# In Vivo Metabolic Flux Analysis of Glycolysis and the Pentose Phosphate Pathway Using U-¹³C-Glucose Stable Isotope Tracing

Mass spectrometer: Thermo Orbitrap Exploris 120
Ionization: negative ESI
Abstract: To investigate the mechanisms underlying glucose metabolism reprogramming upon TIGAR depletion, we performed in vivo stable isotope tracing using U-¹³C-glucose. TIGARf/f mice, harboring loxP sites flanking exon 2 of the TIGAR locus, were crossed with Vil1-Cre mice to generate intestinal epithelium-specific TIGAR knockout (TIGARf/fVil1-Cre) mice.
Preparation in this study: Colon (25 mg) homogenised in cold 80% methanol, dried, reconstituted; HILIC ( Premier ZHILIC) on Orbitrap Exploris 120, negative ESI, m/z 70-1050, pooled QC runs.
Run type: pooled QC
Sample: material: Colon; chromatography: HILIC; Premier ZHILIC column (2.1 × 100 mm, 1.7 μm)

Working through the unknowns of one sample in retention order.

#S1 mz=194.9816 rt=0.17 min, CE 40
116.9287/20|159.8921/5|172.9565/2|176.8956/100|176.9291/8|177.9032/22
Reads as inorganic or metal-containing ion. The spectrum may be mixed.

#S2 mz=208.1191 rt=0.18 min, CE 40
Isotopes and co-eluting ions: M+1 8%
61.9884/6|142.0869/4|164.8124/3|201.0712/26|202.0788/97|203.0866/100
Tentative composition C8H18NO5-. Much of the strong signal is not assigned to this ion.

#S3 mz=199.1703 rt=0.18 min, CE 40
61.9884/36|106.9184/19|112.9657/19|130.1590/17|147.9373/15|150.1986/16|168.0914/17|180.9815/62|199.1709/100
Tentative composition C12H23O2-. Much of the strong signal is not assigned to this ion. The spectrum may be mixed.

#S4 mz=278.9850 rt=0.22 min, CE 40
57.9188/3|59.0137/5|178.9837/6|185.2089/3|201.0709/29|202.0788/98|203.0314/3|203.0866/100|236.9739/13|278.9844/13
Small ions: 59.0137 C2H3O2-. The spectrum may be mixed.

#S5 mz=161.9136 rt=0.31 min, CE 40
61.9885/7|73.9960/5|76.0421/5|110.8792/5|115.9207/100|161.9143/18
Reads as inorganic or metal-containing ion.

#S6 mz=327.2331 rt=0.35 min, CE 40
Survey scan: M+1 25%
59.0139/37 "C2H3O2-"|107.0868/3 "C8H11-"|121.1024/4 "C9H13-"|133.1022/2|135.1178/4 "C10H15- (loss of C12H16O2)"|149.1343/2|177.1649/4 "C13H21- (loss of C9H10O2)"|201.0715/3|202.0788/10|203.0870/8|229.1962/13 "C17H25- (loss of C5H6O2)"|249.1858/3 "C16H25O2- (loss of C6H6)"|283.2432/63 "C21H31- (loss of CO2)"|327.2331/100 "C22H31O2- (precursor)"
Tentatively the lipid FA 22:6 (C22H32O2, [M-H]-).

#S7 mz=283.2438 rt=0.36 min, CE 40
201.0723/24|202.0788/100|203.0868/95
Ion formula C21H31-; adduct and structure open. Possibly formed in the source. The spectrum may be mixed.

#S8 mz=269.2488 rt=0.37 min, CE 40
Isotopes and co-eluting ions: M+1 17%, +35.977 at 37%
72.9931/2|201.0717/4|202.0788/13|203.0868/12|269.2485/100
Tentative composition C17H33O2-.
